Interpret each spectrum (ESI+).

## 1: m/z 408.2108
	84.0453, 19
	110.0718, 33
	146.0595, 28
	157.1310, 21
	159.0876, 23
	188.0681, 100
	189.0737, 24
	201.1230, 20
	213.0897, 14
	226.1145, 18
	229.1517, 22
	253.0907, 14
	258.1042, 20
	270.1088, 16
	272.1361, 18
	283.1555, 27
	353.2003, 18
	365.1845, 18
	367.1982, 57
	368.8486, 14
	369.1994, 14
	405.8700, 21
Best ion formula, uncertain: C18H31N3NaO6+. This ion alone may not settle the call. (p = 0.83). Observed at 3.3 min.
Assigned peaks: 84.0453: C4H6NO+; 110.0718: C5H8N3+; 146.0595: C9H8NO+; 226.1145: C8H17N3NaO3+; 229.1517: C9H22N2NaO3+; 258.1042: C8H17N3NaO5+; 270.1088: C11H16N3O5+; 272.1361: C13H19N3NaO2+; 283.1555: C15H23O5+

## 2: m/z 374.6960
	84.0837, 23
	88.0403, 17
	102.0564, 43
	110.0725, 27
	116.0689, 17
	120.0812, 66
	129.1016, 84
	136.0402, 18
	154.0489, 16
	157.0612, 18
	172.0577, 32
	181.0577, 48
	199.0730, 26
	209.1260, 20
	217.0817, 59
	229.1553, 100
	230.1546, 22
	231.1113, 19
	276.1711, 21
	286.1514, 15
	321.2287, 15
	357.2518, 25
Fragments with one fitting formula: 120.0812 C8H10N+, 88.0403 C3H6NO2+. Observed at 3.4 min.

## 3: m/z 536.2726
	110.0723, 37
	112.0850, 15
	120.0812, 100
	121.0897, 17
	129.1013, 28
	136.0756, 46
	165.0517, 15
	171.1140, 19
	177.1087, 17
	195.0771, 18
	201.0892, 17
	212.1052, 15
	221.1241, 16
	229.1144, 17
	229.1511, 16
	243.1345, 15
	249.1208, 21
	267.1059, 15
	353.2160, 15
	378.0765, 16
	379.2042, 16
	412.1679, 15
Best ion formula, uncertain: C25H38N5O8+. This scan alone may not settle the call. (p = 0.77). Observed at 3.5 min.
Assigned peaks: 120.0812: C8H10N+; 129.1013: C6H13N2O+; 136.0756: C8H10NO+; 165.0517: C4H9N2O5+; 171.1140: C8H15N2O2+; 195.0771: C9H11N2O3+; 221.1241: C7H17N4O4+; 229.1144: C5H17N4O6+; 243.1345: C11H19N2O4+; 412.1679: C18H26N3O8+

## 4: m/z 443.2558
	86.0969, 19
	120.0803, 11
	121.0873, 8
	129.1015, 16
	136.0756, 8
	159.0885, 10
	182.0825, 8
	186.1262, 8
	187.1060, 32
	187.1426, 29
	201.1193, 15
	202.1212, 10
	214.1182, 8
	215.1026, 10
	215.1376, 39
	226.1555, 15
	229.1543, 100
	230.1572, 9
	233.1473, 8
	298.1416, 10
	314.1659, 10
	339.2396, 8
Candidate ion formulas, none certain: C22H39N2O5S+ (96% of fragment height). Fragments with one fitting formula: 86.0969 C5H12N+. Observed at 3.2 min.

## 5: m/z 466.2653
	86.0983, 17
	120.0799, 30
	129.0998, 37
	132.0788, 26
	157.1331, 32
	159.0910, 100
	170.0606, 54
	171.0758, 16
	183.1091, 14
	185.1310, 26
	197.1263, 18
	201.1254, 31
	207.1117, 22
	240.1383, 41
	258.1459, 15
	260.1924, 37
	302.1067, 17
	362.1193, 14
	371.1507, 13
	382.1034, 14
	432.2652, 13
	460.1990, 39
Best ion formula, uncertain: C22H36N5O6+. This scan alone may not settle the call. (p = 0.77). Observed at 3.5 min.
Assigned peaks: 120.0799: C8H10N+; 157.1331: C8H17N2O+; 159.0910: C10H11N2+; 170.0606: C11H8NO+; 171.0758: C7H11N2O3+; 183.1091: C4H15N4O4+; 185.1310: C14H17+; 207.1117: C11H15N2O2+; 240.1383: C16H18NO+; 258.1459: C11H20N3O4+; 302.1067: C10H16N5O6+

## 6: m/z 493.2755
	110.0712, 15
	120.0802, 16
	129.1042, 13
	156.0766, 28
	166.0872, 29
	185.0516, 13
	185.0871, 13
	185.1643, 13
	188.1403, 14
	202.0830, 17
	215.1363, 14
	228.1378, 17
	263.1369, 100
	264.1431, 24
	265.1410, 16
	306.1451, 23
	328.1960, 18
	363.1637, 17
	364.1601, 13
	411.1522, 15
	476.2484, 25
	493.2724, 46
Precursor loses NH3 to 476.2484. Observed at 3.2 min.

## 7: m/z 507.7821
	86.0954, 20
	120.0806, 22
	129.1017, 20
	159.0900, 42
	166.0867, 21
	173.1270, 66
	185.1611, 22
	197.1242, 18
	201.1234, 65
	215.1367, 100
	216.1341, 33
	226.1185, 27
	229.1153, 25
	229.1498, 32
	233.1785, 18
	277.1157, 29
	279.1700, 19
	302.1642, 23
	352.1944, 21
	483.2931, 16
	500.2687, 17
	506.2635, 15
Fragments with one fitting formula: 120.0806 C8H10N+, 86.0954 C5H12N+. Observed at 3.6 min.

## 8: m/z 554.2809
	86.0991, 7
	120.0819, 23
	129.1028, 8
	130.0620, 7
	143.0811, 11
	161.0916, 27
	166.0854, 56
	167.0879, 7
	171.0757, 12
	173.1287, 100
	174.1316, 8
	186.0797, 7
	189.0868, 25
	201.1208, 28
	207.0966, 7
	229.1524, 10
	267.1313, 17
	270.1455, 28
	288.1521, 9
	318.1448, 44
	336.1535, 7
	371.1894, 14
Ion C25H40N5O9+, likely [M+H]+ of C25H39N5O9; structure open. (p = 0.84). Observed at 3.4 min.
Candidates for C25H39N5O9 [M+H]+, with the chance of each: CC(C)CC(NC(=O)C(N)CO)C(=O)NC(CO)C(=O)NC(C(=O)NC(Cc1ccccc1)C(=O)O)C(C)O (in silico): 7%; CCC(C)C(NC(=O)C(N)CO)C(=O)NC(CO)C(=O)NC(C(=O)NC(Cc1ccccc1)C(=O)O)C(C)O (in silico): 4%; other: 89%
Assigned peaks: 120.0819: C8H10N+; 129.1028: C6H13N2O+; 130.0620: C4H8N3O2+; 143.0811: C6H11N2O2+; 161.0916: C6H13N2O3+; 166.0854: C9H12NO2+; 171.0757: C7H11N2O3+; 173.1287: C8H17N2O2+; 189.0868: C7H13N2O4+; 207.0966: C7H15N2O5+; 270.1455: C12H20N3O4+; 318.1448: C16H20N3O4+

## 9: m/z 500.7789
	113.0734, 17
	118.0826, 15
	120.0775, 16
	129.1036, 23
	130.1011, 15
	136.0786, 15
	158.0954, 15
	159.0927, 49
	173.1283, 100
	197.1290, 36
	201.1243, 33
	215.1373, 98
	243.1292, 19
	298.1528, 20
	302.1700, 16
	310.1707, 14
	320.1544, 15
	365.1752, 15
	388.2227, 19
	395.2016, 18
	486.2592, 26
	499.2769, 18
Fragments with one fitting formula: 129.1036 C6H13N2O+. Observed at 3.5 min.

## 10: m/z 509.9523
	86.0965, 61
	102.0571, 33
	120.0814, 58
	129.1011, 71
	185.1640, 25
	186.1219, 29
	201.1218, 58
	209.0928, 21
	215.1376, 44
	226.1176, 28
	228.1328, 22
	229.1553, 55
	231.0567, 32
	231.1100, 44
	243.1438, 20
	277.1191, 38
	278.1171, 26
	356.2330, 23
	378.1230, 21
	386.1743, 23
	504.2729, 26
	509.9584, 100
Fragments with one fitting formula: 120.0814 C8H10N+, 86.0965 C5H12N+. Observed at 3.6 min.

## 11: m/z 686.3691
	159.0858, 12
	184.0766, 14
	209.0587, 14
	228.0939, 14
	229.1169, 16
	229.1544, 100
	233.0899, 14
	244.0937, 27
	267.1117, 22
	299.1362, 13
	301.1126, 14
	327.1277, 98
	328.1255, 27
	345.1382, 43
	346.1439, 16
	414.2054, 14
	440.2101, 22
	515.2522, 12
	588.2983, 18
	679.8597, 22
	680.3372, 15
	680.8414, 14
Best ion formula, uncertain: C30H52N7O11+. This scan alone may not settle the call. (p = 0.72). Observed at 3.6 min.
Assigned peaks: 229.1544: C11H21N2O3+; 267.1117: C16H15N2O2+; 414.2054: C15H32N3O10+

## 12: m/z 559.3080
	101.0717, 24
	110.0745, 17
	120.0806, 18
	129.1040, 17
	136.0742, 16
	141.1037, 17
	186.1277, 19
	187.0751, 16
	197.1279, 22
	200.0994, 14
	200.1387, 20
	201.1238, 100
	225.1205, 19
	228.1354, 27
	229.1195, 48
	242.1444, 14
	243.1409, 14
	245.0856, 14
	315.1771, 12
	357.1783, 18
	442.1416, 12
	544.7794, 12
Best ion formula, uncertain: C24H43N6O9+. This scan alone may not settle the call. (p = 0.73). Observed at 3.3 min.
Assigned peaks: 101.0717: C4H9N2O+; 120.0806: C8H10N+; 186.1277: C13H16N+; 187.0751: C12H11O2+; 197.1279: C10H17N2O2+; 200.1387: C9H18N3O2+; 201.1238: C9H17N2O3+; 228.1354: C10H18N3O3+; 242.1444: C6H20N5O5+; 357.1783: C15H25N4O6+

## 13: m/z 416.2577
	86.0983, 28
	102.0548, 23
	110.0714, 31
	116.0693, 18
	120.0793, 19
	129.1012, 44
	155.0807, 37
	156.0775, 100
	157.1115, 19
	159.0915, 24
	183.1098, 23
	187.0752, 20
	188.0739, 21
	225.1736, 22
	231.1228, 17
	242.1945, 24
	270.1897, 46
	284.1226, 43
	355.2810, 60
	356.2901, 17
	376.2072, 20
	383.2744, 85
Fragments with one fitting formula: 116.0693 C5H10NO2+, 102.0548 C4H8NO2+. Observed at 3.4 min.

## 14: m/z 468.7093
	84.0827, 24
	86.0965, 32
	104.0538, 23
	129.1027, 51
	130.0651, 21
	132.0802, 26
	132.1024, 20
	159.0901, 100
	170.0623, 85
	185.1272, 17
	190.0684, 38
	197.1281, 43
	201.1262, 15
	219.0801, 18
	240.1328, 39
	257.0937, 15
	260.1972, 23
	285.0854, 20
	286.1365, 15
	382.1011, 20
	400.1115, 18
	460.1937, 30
Fragments with one fitting formula: 130.0651 C9H8N+, 86.0965 C5H12N+. Observed at 3.5 min.

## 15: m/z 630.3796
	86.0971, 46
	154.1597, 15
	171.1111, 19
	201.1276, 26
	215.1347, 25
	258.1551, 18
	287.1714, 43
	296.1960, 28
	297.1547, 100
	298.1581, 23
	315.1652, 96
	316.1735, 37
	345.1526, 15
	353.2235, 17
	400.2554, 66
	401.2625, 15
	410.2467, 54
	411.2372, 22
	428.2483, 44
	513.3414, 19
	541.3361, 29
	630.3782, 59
Best ion formula, uncertain: C28H52N7O9+. (p = 0.53). Observed at 3.5 min.
Assigned peaks: 86.0971: C5H12N+; 154.1597: C10H20N+; 201.1276: C14H17O+; 258.1551: C10H20N5O3+; 287.1714: C12H23N4O4+; 296.1960: C15H26N3O3+; 410.2467: C17H36N3O8+; 513.3414: C24H45N6O6+; 541.3361: C25H45N6O7+ (loss of C3H7NO2); 630.3782: C28H52N7O9+ (precursor)

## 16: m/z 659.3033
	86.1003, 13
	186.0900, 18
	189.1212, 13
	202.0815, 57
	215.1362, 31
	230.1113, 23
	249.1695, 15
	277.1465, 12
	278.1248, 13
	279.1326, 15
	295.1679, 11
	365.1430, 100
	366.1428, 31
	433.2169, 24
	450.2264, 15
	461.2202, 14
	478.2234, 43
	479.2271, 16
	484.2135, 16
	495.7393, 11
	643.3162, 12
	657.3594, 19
Ion C31H43N6O10+, likely [M+H]+ of C31H42N6O10; structure open. This scan alone may not settle the call. (p = 0.87). Observed at 3.4 min.
Assigned peaks: 202.0815: C7H12N3O4+

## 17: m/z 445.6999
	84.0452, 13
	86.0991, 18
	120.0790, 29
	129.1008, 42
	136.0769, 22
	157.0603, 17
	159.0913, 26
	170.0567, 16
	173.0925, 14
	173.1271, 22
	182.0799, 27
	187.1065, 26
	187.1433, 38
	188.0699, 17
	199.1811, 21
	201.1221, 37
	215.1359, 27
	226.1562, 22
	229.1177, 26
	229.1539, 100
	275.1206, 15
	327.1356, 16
Fragments with one fitting formula: 84.0452 C4H6NO+. Observed at 3.2 min.

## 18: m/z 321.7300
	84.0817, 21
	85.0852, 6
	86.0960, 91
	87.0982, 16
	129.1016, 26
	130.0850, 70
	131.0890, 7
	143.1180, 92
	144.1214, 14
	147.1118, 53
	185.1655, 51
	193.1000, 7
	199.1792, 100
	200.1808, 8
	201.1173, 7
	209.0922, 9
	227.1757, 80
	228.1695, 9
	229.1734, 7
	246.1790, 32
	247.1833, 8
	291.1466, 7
Fragments with one fitting formula: 86.0960 C5H12N+, 84.0817 C5H10N+. Observed at 3.5 min.

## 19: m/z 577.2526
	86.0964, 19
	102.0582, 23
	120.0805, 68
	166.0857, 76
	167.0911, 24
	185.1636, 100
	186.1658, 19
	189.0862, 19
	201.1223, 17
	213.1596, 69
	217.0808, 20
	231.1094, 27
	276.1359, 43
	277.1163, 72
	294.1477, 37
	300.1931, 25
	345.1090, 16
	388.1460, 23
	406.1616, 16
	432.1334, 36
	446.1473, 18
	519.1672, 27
Best ion formula, uncertain: C25H38N4NaO10+. This ion alone may not settle the call. (p = 0.82). Observed at 3.2 min.
Assigned peaks: 86.0964: C5H12N+; 120.0805: C8H10N+; 166.0857: C9H12NO2+; 185.1636: C10H21N2O+; 388.1460: C17H23N3NaO6+; 446.1473: C22H24NO9+; 519.1672: C21H28N4NaO10+ (loss of C4H10)

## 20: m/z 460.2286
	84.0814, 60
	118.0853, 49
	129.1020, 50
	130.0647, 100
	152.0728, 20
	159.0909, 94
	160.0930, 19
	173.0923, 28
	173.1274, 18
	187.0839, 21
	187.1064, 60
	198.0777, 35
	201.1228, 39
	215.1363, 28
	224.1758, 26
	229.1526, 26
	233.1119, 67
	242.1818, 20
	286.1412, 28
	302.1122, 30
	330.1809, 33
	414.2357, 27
Fragments with one fitting formula: 118.0853 C5H12NO2+, 84.0814 C5H10N+. Observed at 3.6 min.

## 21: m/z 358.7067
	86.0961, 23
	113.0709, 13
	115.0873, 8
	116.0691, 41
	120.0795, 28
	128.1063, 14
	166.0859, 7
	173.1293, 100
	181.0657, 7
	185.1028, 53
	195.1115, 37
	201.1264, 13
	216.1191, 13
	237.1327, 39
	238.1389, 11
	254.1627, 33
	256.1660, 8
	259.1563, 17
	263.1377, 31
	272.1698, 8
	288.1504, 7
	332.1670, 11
Fragments with one fitting formula: 116.0691 C5H10NO2+, 115.0873 C5H11N2O+, 113.0709 C5H9N2O+, 86.0961 C5H12N+. Observed at 3.6 min.

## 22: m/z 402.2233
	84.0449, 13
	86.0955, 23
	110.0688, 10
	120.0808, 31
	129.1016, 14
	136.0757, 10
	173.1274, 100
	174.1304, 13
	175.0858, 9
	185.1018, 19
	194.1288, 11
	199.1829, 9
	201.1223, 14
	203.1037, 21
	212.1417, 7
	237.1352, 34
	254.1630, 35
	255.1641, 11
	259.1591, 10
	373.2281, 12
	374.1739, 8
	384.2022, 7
Best ion formula, uncertain: C18H32N3O7+. This scan alone may not settle the call. (p = 0.81). Observed at 3.4 min.
Assigned peaks: 84.0449: C4H6NO+; 86.0955: C5H12N+; 120.0808: C8H10N+; 129.1016: C6H13N2O+; 136.0757: C8H10NO+; 173.1274: C8H17N2O2+; 175.0858: C10H11N2O+; 194.1288: C10H16N3O+; 201.1223: C9H17N2O3+; 203.1037: C8H15N2O4+; 212.1417: C15H18N+

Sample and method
Organism or sample type: Homo sapiens
Instrument: maXis
Preparation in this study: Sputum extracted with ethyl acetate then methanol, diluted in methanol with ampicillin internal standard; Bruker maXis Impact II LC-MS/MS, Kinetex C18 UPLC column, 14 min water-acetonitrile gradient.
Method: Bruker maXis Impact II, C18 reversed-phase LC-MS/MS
Extract: ethyl acetate and methanol
Clinical group: cystic fibrosis
Material: sputum
Title: Longitudinal CF Sputum Samples
Tags: Cystic Fibrosis
Repository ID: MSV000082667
